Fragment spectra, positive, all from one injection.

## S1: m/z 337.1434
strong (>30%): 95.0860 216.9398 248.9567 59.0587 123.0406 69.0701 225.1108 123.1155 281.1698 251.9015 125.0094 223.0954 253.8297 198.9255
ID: Ion formula probably C21H21O4+. Much of the strong signal is not assigned to this ion. Retention 406 s.

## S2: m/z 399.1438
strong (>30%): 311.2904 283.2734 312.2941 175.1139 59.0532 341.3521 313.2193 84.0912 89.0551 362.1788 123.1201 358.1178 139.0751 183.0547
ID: Not annotated. Retention 410 s.

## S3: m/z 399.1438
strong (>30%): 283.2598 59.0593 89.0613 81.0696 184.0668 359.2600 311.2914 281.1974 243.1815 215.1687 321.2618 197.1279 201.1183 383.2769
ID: By mass alone: 81.0696 C6H9+, 59.0593 C2H7N2+. Retention 414 s.

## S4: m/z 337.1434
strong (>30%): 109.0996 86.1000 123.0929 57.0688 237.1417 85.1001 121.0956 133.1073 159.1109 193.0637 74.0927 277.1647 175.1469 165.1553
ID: By mass alone: 85.1001 C6H13+, 57.0688 C4H9+. Retention 420 s.

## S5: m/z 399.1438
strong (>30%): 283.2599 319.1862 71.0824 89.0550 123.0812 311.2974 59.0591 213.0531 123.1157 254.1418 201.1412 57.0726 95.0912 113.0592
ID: Mass differences fit SO3 to 319.1862. By mass alone: 123.1157 C9H15+. Retention 421 s.

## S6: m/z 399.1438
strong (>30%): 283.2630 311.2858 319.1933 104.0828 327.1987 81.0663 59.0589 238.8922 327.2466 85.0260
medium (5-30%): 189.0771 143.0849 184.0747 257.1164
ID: By mass alone: 143.0849 C11H11+. Retention 424 s.

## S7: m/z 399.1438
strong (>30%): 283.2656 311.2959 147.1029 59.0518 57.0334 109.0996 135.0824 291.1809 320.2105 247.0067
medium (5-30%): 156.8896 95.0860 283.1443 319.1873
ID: Mass differences fit SO3 to 319.1873. By mass alone: 95.0860 C7H11+, 57.0334 C3H5O+. Retention 428 s.

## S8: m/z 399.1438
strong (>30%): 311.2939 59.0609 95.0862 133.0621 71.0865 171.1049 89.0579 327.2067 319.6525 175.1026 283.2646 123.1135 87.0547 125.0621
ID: By mass alone: 95.0862 C7H11+, 87.0547 C3H7N2O+, 59.0609 C2H7N2+. Retention 435 s.

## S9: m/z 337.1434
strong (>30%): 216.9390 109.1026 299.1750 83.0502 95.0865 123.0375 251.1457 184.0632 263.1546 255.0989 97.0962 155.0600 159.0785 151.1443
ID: No confident match or formula. Retention 437 s.

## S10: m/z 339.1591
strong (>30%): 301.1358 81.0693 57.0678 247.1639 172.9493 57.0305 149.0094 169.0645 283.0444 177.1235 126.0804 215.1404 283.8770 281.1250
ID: Ion formula probably C21H23O4+. Much of the strong signal is not assigned to this ion. Retention 443 s.

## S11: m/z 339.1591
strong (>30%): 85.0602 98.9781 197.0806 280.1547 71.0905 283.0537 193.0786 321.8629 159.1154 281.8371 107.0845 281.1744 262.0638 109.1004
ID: Ion formula probably C21H23O4+. This scan alone may not settle the call. Much of the strong signal is not assigned to this ion. Retention 447 s.

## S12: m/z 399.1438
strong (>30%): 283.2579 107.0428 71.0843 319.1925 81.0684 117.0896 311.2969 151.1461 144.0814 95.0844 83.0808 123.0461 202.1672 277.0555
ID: By mass alone: 95.0844 C7H11+. Retention 449 s.

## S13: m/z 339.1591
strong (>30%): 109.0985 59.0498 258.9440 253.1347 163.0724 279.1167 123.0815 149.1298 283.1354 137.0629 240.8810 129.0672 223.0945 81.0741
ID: Ion formula probably C21H23O4+. This scan alone may not settle the call. Much of the strong signal is not assigned to this ion. Retention 450 s.

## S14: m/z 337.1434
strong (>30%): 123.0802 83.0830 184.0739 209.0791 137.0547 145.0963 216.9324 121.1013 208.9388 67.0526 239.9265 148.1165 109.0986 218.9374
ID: By mass alone: 145.0963 C6H13N2O2+, 121.1013 C9H13+. Retention 451 s.

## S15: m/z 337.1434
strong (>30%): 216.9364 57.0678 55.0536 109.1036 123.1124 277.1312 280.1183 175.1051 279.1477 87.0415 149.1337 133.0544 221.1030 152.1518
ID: By mass alone: 55.0536 C4H7+. Retention 455 s.

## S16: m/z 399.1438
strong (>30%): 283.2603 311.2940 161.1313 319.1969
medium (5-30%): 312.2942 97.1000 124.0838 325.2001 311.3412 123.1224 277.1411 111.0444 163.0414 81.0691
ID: By mass alone: 161.1313 C12H17+, 111.0444 C6H7O2+, 97.1000 C7H13+, 81.0691 C6H9+. Retention 456 s.

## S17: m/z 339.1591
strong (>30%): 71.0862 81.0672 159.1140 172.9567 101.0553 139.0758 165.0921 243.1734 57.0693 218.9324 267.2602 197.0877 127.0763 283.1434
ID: Ion formula probably C21H23O4+. Much of the strong signal is not assigned to this ion. Retention 457 s.

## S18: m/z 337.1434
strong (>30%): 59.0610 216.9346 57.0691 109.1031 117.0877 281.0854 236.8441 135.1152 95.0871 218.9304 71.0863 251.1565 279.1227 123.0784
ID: By mass alone: 71.0863 C5H11+, 59.0610 C2H7N2+, 57.0691 C4H9+. Retention 458 s.

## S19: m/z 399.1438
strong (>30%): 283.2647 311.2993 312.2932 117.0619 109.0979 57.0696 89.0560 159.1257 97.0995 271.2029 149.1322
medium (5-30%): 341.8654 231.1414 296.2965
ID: By mass alone: 149.1322 C11H17+, 57.0696 C4H9+. Retention 459 s.

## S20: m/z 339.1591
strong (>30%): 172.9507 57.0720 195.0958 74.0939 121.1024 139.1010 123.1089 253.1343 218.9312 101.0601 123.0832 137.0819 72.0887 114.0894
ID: Ion formula probably C21H23O4+. This scan alone may not settle the call. Much of the strong signal is not assigned to this ion. Retention 461 s.

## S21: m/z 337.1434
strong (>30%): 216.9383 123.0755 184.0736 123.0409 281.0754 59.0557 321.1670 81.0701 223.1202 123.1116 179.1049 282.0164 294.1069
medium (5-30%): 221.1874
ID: By mass alone: 81.0701 C6H9+. Retention 462 s.

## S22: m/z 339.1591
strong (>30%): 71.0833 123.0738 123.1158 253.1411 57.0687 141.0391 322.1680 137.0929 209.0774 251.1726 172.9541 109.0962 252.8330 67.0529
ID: Ion formula probably C21H23O4+. This scan alone may not settle the call. Much of the strong signal is not assigned to this ion. Retention 468 s.

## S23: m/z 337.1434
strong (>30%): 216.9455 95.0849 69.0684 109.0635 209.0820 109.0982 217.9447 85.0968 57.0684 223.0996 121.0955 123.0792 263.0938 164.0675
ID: By mass alone: 95.0849 C7H11+. Retention 476 s.

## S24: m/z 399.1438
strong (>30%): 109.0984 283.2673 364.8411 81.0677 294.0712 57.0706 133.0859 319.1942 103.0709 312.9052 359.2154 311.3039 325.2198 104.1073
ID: Ion formula probably C22H23O7+. Much of the strong signal is not assigned to this ion. Retention 477 s.

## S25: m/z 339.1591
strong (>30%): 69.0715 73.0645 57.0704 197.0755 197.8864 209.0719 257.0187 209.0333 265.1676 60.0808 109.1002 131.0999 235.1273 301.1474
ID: By mass alone: 109.1002 C8H13+, 60.0808 C3H10N+, 57.0704 C4H9+. Retention 479 s.

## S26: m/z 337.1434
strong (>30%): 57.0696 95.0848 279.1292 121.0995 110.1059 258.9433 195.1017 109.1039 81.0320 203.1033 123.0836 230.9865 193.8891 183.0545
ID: By mass alone: 95.0848 C7H11+, 57.0696 C4H9+. Retention 480 s.

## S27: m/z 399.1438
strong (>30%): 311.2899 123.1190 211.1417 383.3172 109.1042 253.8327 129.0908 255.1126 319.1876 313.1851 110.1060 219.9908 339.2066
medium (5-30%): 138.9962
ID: Mass differences fit SO3 to 319.1876. Retention 481 s.

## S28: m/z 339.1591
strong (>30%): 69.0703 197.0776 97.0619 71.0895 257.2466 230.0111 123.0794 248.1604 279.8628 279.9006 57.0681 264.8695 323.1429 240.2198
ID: Ion formula probably C21H23O4+. Much of the strong signal is not assigned to this ion. Retention 482 s.

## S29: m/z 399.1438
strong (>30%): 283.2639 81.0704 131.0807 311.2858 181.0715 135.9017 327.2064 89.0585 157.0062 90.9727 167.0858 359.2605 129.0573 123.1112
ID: By mass alone: 131.0807 C5H11N2O2+, 89.0585 C4H9O2+, 81.0704 C6H9+. Retention 484 s.

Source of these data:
Sample origin: Homo sapiens
Acquired on: 6520 Quadrupole Time-of-Flight LC/MS
Study design: In vitro metabolism of curcumin by human liver microsomes, analysed by LC-MS to detect curcumin metabolites.
Preparation in this study: Curcumin incubated with human liver microsomes in vitro; analysed by LC-QTOF MS on an Agilent 6520.
Treatment: curcumin
Material: human liver microsomes
Setting: in vitro incubation
Dataset: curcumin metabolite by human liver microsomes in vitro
